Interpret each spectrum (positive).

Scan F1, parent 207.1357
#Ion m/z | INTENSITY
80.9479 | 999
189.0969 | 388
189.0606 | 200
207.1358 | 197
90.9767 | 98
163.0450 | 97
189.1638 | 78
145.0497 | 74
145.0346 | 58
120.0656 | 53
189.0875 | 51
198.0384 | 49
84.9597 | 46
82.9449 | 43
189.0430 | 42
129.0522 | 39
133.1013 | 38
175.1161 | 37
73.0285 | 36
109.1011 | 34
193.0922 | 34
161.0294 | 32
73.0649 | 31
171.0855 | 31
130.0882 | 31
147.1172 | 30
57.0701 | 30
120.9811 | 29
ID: Ion formula probably C11H20NaO2+. This ion alone may not settle the call. Elutes at 2.5 min.

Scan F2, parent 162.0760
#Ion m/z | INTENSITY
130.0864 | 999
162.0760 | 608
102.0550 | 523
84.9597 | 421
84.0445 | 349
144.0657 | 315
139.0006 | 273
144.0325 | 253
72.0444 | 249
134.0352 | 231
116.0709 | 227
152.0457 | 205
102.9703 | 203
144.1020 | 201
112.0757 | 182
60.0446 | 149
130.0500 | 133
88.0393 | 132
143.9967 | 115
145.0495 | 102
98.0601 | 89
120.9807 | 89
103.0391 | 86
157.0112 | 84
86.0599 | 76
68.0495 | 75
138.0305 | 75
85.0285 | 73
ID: Precursor loses H2O to 144.0657, CH4O to 130.0500, CH2O2 to 116.0709, C2H4O2 to 102.0550. Fragments with one fitting formula: 145.0495 C6H9O4+, 144.0657 C6H10NO3+, 130.0864 C6H12NO2+, 130.0500 C5H8NO3+, 116.0709 C5H10NO2+, 112.0757 C6H10NO+, 103.0391 C4H7O3+, 102.0550 C4H8NO2+, 98.0601 C5H8NO+, 88.0393 C3H6NO2+, 86.0599 C4H8NO+, 85.0285 C4H5O2+, 84.0445 C4H6NO+, 72.0444 C3H6NO+, 68.0495 C4H6N+, 60.0446 C2H6NO+. Commonly read as 84.0445 (glutamate or glutamine fragment), though other structures fit. Elutes at 2.5 min.

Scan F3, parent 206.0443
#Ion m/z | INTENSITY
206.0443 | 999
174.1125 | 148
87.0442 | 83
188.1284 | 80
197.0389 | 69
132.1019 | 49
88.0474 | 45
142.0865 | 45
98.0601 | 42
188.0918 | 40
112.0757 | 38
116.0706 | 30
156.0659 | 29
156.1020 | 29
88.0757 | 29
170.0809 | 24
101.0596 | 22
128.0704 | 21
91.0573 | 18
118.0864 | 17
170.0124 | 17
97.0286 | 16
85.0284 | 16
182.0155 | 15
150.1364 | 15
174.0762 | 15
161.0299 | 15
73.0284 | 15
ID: Fragments with one fitting formula: 156.0659 C7H10NO3+, 128.0704 C6H10NO2+, 98.0601 C5H8NO+, 97.0286 C5H5O2+, 87.0442 C4H7O2+, 85.0284 C4H5O2+, 73.0284 C3H5O2+. Elutes at 2.6 min.

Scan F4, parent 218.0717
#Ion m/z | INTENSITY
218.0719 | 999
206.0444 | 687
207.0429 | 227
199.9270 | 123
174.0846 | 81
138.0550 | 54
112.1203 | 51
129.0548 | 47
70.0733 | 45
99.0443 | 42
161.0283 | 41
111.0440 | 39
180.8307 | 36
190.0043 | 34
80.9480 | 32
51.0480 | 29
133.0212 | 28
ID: Not annotated. Elutes at 2.7 min.

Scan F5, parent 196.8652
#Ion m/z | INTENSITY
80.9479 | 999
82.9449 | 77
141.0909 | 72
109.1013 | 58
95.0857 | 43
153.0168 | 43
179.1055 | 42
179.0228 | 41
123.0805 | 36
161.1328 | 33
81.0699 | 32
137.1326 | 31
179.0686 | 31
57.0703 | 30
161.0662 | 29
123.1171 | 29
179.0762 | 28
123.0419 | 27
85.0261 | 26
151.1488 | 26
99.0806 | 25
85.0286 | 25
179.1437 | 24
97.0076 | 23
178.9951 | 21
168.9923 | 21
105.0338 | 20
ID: Not annotated. Elutes at 2.7 min.

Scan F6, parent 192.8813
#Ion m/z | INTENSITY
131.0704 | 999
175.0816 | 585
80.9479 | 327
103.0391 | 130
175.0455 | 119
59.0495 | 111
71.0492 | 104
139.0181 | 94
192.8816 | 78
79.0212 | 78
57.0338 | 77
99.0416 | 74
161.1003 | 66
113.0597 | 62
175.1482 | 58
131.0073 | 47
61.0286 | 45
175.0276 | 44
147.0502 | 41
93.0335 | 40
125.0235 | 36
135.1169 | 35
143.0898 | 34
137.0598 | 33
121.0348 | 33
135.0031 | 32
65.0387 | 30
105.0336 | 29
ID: Unknown. Elutes at 3.0 min.

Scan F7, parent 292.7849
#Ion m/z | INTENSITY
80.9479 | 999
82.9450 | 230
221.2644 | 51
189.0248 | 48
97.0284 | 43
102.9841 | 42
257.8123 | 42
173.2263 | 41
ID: Reads as inorganic or metal-containing ion. Confidence 0.80. Elutes at 3.1 min.

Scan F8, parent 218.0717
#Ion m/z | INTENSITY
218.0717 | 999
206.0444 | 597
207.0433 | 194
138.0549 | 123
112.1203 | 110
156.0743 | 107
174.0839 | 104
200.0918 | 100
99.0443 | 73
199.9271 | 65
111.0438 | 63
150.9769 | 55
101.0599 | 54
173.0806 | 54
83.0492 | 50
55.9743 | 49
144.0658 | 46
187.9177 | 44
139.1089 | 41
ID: Fragments with one fitting formula: 144.0658 C6H10NO3+. Elutes at 3.1 min.

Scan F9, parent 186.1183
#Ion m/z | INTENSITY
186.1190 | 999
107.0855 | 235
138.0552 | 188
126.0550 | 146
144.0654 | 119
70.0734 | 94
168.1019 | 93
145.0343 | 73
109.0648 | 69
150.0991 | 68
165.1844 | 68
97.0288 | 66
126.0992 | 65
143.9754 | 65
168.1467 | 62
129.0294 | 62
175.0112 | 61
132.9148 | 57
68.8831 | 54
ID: Ion formula probably C8H18NaO3+. What was isolated is the M+1 isotope of that ion. Elutes at 3.2 min.

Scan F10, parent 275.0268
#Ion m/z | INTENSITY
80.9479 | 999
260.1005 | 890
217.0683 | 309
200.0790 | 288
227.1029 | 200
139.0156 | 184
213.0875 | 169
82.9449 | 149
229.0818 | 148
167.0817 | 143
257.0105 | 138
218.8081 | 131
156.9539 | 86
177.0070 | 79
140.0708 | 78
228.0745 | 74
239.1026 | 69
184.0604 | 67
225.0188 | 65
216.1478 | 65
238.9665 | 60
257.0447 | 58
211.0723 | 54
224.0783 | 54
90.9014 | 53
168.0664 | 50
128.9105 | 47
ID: No confident match or formula. Elutes at 3.9 min.

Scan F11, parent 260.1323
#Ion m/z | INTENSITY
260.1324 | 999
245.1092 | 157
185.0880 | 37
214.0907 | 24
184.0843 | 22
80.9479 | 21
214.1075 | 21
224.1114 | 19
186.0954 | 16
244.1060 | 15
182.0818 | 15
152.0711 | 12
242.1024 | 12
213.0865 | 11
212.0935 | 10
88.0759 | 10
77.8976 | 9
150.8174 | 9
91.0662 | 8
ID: Precursor loses 2 H2O to 224.1114, C2H6O to 214.0907. Fragments with one fitting formula: 88.0759 C4H10NO+. Elutes at 4.0 min.

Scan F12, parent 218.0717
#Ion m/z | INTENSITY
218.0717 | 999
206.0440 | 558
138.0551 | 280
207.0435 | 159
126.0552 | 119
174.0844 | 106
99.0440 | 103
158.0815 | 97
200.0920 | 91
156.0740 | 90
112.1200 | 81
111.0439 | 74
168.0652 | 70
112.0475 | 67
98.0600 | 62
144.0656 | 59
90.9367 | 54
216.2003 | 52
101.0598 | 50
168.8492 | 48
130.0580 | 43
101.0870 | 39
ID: Fragments with one fitting formula: 158.0815 C7H12NO3+, 144.0656 C6H10NO3+. Elutes at 4.3 min.

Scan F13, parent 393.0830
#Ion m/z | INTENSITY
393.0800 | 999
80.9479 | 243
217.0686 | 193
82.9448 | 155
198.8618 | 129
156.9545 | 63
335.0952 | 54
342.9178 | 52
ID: Reads as metal adduct ion. Confidence 0.55. Elutes at 4.3 min.

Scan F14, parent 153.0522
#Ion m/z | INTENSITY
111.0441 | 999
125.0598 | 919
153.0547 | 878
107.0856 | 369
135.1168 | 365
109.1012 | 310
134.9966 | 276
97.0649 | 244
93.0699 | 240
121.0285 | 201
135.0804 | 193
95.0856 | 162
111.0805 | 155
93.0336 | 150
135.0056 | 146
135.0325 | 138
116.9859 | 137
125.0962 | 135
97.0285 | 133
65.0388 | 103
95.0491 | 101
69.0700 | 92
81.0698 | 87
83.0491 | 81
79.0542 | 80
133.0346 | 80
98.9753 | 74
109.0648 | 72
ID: Fragments with one fitting formula: 111.0441 C6H7O2+, 97.0649 C6H9O+, 97.0285 C5H5O2+, 83.0491 C5H7O+, 81.0698 C6H9+, 69.0700 C5H9+. Elutes at 5.1 min.

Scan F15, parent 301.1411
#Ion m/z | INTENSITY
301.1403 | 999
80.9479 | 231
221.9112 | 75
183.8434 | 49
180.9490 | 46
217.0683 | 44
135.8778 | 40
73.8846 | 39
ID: Ion formula probably C16H22NaO4+. Elutes at 5.3 min.

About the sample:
Source given for the study: environmental samples
Study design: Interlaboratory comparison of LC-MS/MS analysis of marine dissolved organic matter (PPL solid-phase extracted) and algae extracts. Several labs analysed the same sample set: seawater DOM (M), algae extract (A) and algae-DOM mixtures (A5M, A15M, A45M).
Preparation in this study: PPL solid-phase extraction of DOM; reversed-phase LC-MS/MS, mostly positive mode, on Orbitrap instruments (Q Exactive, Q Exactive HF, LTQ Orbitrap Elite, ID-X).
Run details: extract: PPL solid-phase extraction; method: laboratory 24; material: algae extract 5% in marine DOM
Project: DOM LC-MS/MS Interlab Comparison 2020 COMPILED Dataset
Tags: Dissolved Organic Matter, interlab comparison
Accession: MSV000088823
